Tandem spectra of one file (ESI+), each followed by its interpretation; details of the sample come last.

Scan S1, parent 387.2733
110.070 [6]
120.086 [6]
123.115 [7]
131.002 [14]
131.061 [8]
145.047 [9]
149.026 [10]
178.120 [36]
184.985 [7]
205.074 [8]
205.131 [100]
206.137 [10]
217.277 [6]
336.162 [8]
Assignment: The ion is C20H36N4NaO2+. A better scan would help confirm this. (p = 0.96). Observed at 242 s.
Peak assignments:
m/z 205.131 C10H18N2NaO+
m/z 178.120 C9H17NNaO+
m/z 131.061 C8H7N2+

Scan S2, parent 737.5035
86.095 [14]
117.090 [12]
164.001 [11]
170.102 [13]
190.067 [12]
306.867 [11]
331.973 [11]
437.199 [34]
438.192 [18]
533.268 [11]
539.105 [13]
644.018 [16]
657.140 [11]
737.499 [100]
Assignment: Low-mass fragments fit 170.102 C6H12N5O+, 86.095 C5H12N+. Formula: undetermined. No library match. Observed at 368 s.

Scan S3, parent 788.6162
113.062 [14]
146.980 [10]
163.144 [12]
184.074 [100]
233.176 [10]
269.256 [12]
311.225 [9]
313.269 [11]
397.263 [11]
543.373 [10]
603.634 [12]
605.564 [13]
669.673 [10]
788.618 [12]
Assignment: Likely the lipid PC 36:1 (C44H86NO8P, [M+H]+). (p = 0.75). Observed at 434 s.
Peak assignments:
m/z 788.618 precursor
m/z 233.176 C12H25O4+
m/z 184.074 C5H15NO4P+

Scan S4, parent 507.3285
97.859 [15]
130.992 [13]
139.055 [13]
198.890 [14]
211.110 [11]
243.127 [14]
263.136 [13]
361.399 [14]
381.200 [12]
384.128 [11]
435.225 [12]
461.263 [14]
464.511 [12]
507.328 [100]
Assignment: Tentative composition C27H48NaO7+. Another ion of the same compound would help confirm this. Much of the strong signal is not assigned to this ion. Observed at 446 s.

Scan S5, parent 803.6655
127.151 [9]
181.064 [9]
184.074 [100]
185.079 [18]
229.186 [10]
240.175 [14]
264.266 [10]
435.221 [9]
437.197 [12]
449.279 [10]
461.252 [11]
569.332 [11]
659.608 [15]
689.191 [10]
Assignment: Tentative composition C45H92N2O7P+. Observed at 481 s.
Peak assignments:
m/z 449.279 C21H42N2O6P+
m/z 240.175 C17H22N+

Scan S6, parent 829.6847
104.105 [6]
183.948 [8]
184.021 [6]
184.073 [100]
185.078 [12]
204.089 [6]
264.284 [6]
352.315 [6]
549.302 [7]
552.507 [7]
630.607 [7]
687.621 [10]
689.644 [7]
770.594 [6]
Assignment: Tentative composition C47H94N2O7P+. A better scan would help confirm this. (p = 0.76). Observed at 486 s.
Peak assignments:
m/z 184.073 C5H15NO4P+

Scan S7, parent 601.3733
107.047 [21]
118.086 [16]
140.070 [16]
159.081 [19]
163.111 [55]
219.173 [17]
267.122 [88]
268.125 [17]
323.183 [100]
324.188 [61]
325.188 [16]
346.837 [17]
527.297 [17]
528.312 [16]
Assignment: Ion C35H53O8+, likely [M+H]+ of C35H52O8; structure open. Likely class: Benzene and substituted derivatives. A better scan would help confirm this. (p = 0.74). Observed at 511 s.
Peak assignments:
m/z 527.297 C31H43O7+ (C4H10O lost)
m/z 323.183 C18H27O5+
m/z 267.122 C14H19O5+
m/z 219.173 C15H23O+
m/z 163.111 C11H15O+
m/z 159.081 C11H11O+

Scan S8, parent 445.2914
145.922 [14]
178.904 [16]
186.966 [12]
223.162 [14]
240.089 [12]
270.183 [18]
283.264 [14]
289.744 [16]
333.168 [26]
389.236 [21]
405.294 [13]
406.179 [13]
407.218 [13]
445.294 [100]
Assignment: Tentative composition C25H42NaO5+. Another ion of the same compound would help confirm this. Observed at 536 s.

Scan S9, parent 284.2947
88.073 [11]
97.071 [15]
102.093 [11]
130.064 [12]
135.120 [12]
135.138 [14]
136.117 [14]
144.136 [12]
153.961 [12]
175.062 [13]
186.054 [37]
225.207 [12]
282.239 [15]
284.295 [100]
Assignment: Ion C18H38NO+, likely [M+H]+ of C18H37NO; structure open. Much of the strong signal is not assigned to this ion. Observed at 547 s.

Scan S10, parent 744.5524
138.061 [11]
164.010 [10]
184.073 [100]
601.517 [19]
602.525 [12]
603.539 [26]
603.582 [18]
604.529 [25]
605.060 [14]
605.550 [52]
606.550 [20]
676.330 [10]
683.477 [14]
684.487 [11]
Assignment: Tentative composition C41H79NO8P+. Likely class: Glycerophospholipids. (p = 0.75). Observed at 549 s.
Peak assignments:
m/z 605.550 C39H73O4+
m/z 604.529 C38H70NO4+
m/z 603.539 C39H71O4+
m/z 602.525 C35H73NO4P+
m/z 601.517 C39H69O4+
m/z 184.073 C5H15NO4P+
m/z 164.010 C4H7NO4P+

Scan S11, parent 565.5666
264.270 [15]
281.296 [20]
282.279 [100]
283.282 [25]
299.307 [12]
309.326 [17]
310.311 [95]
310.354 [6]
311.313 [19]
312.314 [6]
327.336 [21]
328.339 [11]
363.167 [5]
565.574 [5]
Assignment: [M+H]+ of C36H72N2O2; probably N-[2-(hexadecanoylamino)ethyl]octadecanamide, CCCCCCCCCCCCCCCCCC(=O)NCCNC(=O)CCCCCCCCCCCCCCC or a near isomer. (p = 0.71). Observed at 622 s.
Possible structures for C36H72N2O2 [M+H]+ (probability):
0.71 N-[2-(hexadecanoylamino)ethyl]octadecanamide, CCCCCCCCCCCCCCCCCC(=O)NCCNC(=O)CCCCCCCCCCCCCCC
0.29 something else
Peak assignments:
m/z 327.336 C20H43N2O+
m/z 310.311 C20H40NO+
m/z 309.326 C20H41N2+
m/z 299.307 C18H39N2O+
m/z 282.279 C18H36NO+
m/z 281.296 C18H37N2+
m/z 264.270 C18H34N+

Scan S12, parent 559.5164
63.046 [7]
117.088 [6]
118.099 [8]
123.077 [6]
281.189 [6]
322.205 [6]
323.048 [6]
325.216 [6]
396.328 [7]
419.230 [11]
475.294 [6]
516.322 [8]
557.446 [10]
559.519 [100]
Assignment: Tentative composition C34H68N2NaO2+. Another ion of the same compound would help confirm this. Observed at 625 s.

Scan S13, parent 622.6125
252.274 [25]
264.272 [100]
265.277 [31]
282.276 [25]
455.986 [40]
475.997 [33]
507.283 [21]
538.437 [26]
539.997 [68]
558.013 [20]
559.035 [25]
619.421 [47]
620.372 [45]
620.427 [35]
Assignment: Tentative composition C40H80NO3+. Much of the strong signal is not assigned to this ion. Observed at 631 s.

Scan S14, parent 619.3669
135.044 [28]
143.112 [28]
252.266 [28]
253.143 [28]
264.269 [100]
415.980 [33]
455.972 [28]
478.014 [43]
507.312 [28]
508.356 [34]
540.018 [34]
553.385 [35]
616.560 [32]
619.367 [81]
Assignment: Formula: undetermined. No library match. Observed at 657 s.

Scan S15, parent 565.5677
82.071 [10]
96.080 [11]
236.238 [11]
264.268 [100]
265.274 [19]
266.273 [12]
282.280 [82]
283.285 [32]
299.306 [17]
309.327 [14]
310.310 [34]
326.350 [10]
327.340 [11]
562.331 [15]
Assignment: Tentative composition C36H73N2O2+. (p = 0.66). Observed at 698 s.
Possible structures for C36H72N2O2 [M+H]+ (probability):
0.20 N-[2-(hexadecanoylamino)ethyl]octadecanamide, CCCCCCCCCCCCCCCCCC(=O)NCCNC(=O)CCCCCCCCCCCCCCC
0.03 N-[4-(hexadecanoylamino)butyl]hexadecanamide, CCCCCCCCCCCCCCCC(=O)NCCCCNC(=O)CCCCCCCCCCCCCCC
0.77 something else
Peak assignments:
m/z 310.310 C20H40NO+
m/z 309.327 C20H41N2+
m/z 299.306 C18H39N2O+
m/z 282.280 C18H36NO+
m/z 264.268 C18H34N+
m/z 236.238 C16H30N+
m/z 96.080 C6H10N+

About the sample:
Organism listed for the study: Homo sapiens
Mass spectrometer: maXis
Preparation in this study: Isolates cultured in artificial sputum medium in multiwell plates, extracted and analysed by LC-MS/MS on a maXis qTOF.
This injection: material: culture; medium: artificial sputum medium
Title: CF Strains ASM Media
